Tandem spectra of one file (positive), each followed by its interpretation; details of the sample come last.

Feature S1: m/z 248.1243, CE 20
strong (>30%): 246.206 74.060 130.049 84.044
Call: Ion C9H18N3O5+, likely [M+H]+ of C9H17N3O5; structure open. Likely class: Carboxylic acids and derivatives. Estimated probability 0.98. tR 633 s.
Chance of each structure for C9H17N3O5 [M+H]+: H-thr-gln-oh, CC(O)C(N)C(=O)NC(CCC(N)=O)C(=O)O 0.42; something else 0.58

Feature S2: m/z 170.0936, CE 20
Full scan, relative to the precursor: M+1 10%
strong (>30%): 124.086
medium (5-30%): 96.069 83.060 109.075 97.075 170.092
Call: Ion C7H12N3O2+, likely [M+H]+ of C7H11N3O2; structure open. Likely class: Carboxylic acids and derivatives. A better scan would help confirm this. Estimated probability 0.93. tR 675 s.
Chance of each structure for C7H11N3O2 [M+H]+: 1-Methyl-L-histidine, Cn1cnc(CC(N)C(=O)O)c1 0.36; 3-methylhistidine, Cn1cncc1CC(N)C(=O)O 0.26; something else 0.38

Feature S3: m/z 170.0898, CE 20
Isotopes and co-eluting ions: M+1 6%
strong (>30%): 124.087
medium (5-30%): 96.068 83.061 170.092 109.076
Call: [M+H]+ of C7H11N3O2, probably 1-Methyl-L-histidine, Cn1cnc(CC(N)C(=O)O)c1. Likely class: Carboxylic acids and derivatives. Estimated probability 0.73. tR 677 s.
Chance of each structure for C7H11N3O2 [M+H]+: 1-Methyl-L-histidine, Cn1cnc(CC(N)C(=O)O)c1 0.73; 3-methylhistidine, Cn1cncc1CC(N)C(=O)O 0.04; 2-amino-3-(2-methyl-1H-imidazol-5-yl)propanoic acid, Cc1ncc(CC(N)C(=O)O)[nH]1 0.03; something else 0.20

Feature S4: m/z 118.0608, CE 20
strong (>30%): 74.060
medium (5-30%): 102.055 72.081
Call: Best ion formula, uncertain: C3H8N3O2+. The spectrum may be mixed. tR 610 s.

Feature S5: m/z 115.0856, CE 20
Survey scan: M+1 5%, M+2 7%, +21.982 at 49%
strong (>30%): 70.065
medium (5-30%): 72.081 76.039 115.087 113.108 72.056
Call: Precursor loses HNCO to 72.081, CH3NO to 70.065. Ion C5H11N2O+, likely [M+H]+ of C5H10N2O; structure open. Estimated probability 0.74. tR 622 s.
Chance of each structure: prolinamide, NC(=O)C1CCCN1 as [M+H]+ 0.13; 3-aminopiperidin-2-one, NC1CCCNC1=O as [M+H]+ 0.04; Ornithine, NCCCC(N)C(=O)O as [M+H-H2O]+ 0.04; something else 0.79

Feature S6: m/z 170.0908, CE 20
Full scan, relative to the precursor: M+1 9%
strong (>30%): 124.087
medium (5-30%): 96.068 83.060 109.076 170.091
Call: Precursor loses CH2O2 to 124.087. [M+H]+ of C7H11N3O2, probably 1-Methyl-L-histidine, Cn1cnc(CC(N)C(=O)O)c1. Likely class: Carboxylic acids and derivatives. Estimated probability 0.73. tR 685 s.
Chance of each structure for C7H11N3O2 [M+H]+: 1-Methyl-L-histidine, Cn1cnc(CC(N)C(=O)O)c1 0.73; 3-methylhistidine, Cn1cncc1CC(N)C(=O)O 0.04; 2-amino-3-(2-methyl-1H-imidazol-5-yl)propanoic acid, Cc1ncc(CC(N)C(=O)O)[nH]1 0.03; something else 0.20

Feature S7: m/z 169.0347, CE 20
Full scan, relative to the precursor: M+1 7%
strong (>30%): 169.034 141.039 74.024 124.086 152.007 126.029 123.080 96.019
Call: Precursor loses NH3 to 152.007, CO to 141.039, HNCO to 126.029. [M+H]+ of C5H4N4O3; a weak lead is Uric acid, O=c1[nH]c(=O)c2[nH]c(O)nc2[nH]1 or something close to it. Estimated probability 0.53. tR 591 s.
Chance of each structure for C5H4N4O3 [M+H]+: Uric acid, O=c1[nH]c(=O)c2[nH]c(O)nc2[nH]1 0.43; 2,4-dihydro-1H-pyrazolo[4,3-d]pyrimidine-3,5,7-trione, O=c1[nH]c(=O)c2[nH][nH]c(=O)c2[nH]1 0.03; something else 0.54

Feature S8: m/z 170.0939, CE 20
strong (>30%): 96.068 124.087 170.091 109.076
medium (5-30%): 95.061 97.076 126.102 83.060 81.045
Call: Precursor loses C2H5NO2 to 95.061. Ion C7H12N3O2+, likely [M+H]+ of C7H11N3O2; structure open. Likely class: Carboxylic acids and derivatives. Estimated probability 0.90. tR 721 s.
Chance of each structure for C7H11N3O2 [M+H]+: 1-Methyl-L-histidine, Cn1cnc(CC(N)C(=O)O)c1 0.30; 3-methylhistidine, Cn1cncc1CC(N)C(=O)O 0.12; something else 0.58

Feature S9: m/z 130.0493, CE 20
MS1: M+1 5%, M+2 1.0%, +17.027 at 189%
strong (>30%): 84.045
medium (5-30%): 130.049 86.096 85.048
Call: Precursor loses CH2O2 to 84.045. Ion C5H8NO3+, likely [M+H]+ of C5H7NO3; structure open. Likely class: Carboxylic acids and derivatives. Estimated probability 0.86. tR 609 s.
Chance of each structure for C5H7NO3 [M+H]+: Pyroglutamic acid, O=C1CCC(C(=O)O)N1 0.22; 4-hydroxy-2,3-dihydro-1H-pyrrole-2-carboxylic acid, O=C(O)C1CC(O)=CN1 0.07; 3,4-dihydro-2H-1,4-oxazine-3-carboxylic acid, O=C(O)C1COC=CN1 0.05; something else 0.66

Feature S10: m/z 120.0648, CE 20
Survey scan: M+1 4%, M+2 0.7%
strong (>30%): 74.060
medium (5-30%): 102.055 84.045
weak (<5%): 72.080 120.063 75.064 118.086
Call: Precursor loses H2O to 102.055, CH2O2 to 74.060. Tentatively threonine, CC(O)C(N)C(=O)O (C4H9NO3, [M+H]+). Likely class: Carboxylic acids and derivatives. Estimated probability 0.64. tR 596 s.
Chance of each structure for C4H9NO3 [M+H]+: threonine, CC(O)C(N)C(=O)O 0.64; something else 0.36

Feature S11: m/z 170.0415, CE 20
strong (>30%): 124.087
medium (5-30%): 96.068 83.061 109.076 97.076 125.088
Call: Best ion formula, uncertain: C5H9NNaO4+. Much of the strong signal is not assigned to this ion. The spectrum may be mixed. tR 633 s.

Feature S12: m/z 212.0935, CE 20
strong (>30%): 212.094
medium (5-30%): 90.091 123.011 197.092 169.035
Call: The ion is C7H18NO4S+. Likely class: Organic sulfonic acids and derivatives. A better scan would help confirm this. Estimated probability 0.96. tR 595 s.
Chance of each structure for C7H17NO4S [M+H]+: C[N+](C)(CCO)CCCS(=O)(=O)[O-] 0.30; something else 0.70

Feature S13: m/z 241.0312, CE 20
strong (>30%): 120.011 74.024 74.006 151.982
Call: [M+H]+ of C6H12N2O4S2, probably Cystine, NC(CSSCC(N)C(=O)O)C(=O)O. Likely class: Carboxylic acids and derivatives. Estimated probability 0.88. tR 715 s.
Chance of each structure for C6H12N2O4S2 [M+H]+: Cystine, NC(CSSCC(N)C(=O)O)C(=O)O 0.88; something else 0.12

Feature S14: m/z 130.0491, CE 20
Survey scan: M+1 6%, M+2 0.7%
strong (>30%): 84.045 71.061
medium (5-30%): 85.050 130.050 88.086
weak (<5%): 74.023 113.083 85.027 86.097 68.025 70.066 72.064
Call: Precursor loses CH2O2 to 84.045. Best ion formula, uncertain: C5H8NO3+. A better scan would help confirm this. Estimated probability 0.90. tR 634 s.

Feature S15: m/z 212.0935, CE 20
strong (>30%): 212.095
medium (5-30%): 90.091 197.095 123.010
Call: The ion is C7H18NO4S+. Likely class: Organic sulfonic acids and derivatives. A better scan would help confirm this. Estimated probability 0.98. tR 601 s.
Chance of each structure for C7H17NO4S [M+H]+: C[N+](C)(CCO)CCCS(=O)(=O)[O-] 0.30; something else 0.70

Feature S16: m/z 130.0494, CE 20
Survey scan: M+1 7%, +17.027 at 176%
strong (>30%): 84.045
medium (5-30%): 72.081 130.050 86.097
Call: Precursor loses CH2O2 to 84.045. The ion is C5H8NO3+. A better scan would help confirm this. Estimated probability 0.98. tR 607 s.
Chance of each structure for C5H7NO3 [M+H]+: Pyroglutamic acid, O=C1CCC(C(=O)O)N1 0.21; something else 0.79

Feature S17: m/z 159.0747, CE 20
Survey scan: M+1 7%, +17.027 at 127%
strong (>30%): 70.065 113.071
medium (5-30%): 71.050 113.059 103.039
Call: Best ion formula, uncertain: C6H11N2O3+. This ion alone may not settle the call. Estimated probability 0.59. tR 624 s.

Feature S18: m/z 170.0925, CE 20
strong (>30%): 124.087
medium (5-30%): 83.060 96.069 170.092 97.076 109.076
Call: Precursor loses CH2O2 to 124.087. [M+H]+ of C7H11N3O2, probably 1-Methyl-L-histidine, Cn1cnc(CC(N)C(=O)O)c1. Likely class: Carboxylic acids and derivatives. Estimated probability 0.73. tR 671 s.
Chance of each structure for C7H11N3O2 [M+H]+: 1-Methyl-L-histidine, Cn1cnc(CC(N)C(=O)O)c1 0.73; 3-methylhistidine, Cn1cncc1CC(N)C(=O)O 0.04; 2-amino-3-(2-methyl-1H-imidazol-5-yl)propanoic acid, Cc1ncc(CC(N)C(=O)O)[nH]1 0.03; something else 0.20

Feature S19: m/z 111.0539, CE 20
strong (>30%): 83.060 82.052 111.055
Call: Precursor loses CO to 83.060. Tentatively Imidazole-4-acetaldehyde, O=CCc1c[nH]cn1 (C5H6N2O, [M+H]+). Likely class: Azoles. A better scan would help confirm this. Estimated probability 0.69. tR 725 s.
Chance of each structure for C5H6N2O [M+H]+: Imidazole-4-acetaldehyde, O=CCc1c[nH]cn1 0.69; something else 0.31

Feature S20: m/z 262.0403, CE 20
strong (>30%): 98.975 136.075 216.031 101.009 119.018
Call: Tentatively tyrosine O-sulfate, NC(Cc1ccc(OS(=O)(=O)O)cc1)C(=O)O (C9H11NO6S, [M+H]+). Likely class: Carboxylic acids and derivatives. Estimated probability 0.64. tR 667 s.
Chance of each structure for C9H11NO6S [M+H]+: tyrosine O-sulfate, NC(Cc1ccc(OS(=O)(=O)O)cc1)C(=O)O 0.64; something else 0.36

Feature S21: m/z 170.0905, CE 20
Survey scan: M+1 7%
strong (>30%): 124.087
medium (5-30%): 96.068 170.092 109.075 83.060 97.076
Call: [M+H]+ of C7H11N3O2, probably 1-Methyl-L-histidine, Cn1cnc(CC(N)C(=O)O)c1. Likely class: Carboxylic acids and derivatives. Estimated probability 0.73. tR 686 s.
Chance of each structure for C7H11N3O2 [M+H]+: 1-Methyl-L-histidine, Cn1cnc(CC(N)C(=O)O)c1 0.73; 3-methylhistidine, Cn1cncc1CC(N)C(=O)O 0.04; 2-amino-3-(2-methyl-1H-imidazol-5-yl)propanoic acid, Cc1ncc(CC(N)C(=O)O)[nH]1 0.03; something else 0.20

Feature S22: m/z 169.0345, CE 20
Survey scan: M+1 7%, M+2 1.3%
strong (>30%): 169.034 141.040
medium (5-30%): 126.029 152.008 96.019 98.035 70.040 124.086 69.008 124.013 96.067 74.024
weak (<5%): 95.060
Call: Precursor loses NH3 to 152.008, CO to 141.040, HNCO to 126.029, CH3NO to 124.013. [M+H]+ of C5H4N4O3, probably Uric acid, O=c1[nH]c(=O)c2[nH]c(O)nc2[nH]1. Likely class: Imidazopyrimidines. Estimated probability 0.85. tR 594 s.
Chance of each structure for C5H4N4O3 [M+H]+: Uric acid, O=c1[nH]c(=O)c2[nH]c(O)nc2[nH]1 0.85; 2,4-dihydro-1H-pyrazolo[4,3-d]pyrimidine-3,5,7-trione, O=c1[nH]c(=O)c2[nH][nH]c(=O)c2[nH]1 0.04; something else 0.11

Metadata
Species: Homo sapiens
Instrument: Bruker Impact II QqTOF
Material: serum
Clinical group: compensated NAFLD-related cirrhosis
Method: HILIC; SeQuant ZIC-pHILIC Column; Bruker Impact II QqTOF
This injection: chromatography: HILIC; SeQuant ZIC-pHILIC Column
Study: Cirrhosis-related metabolomics study
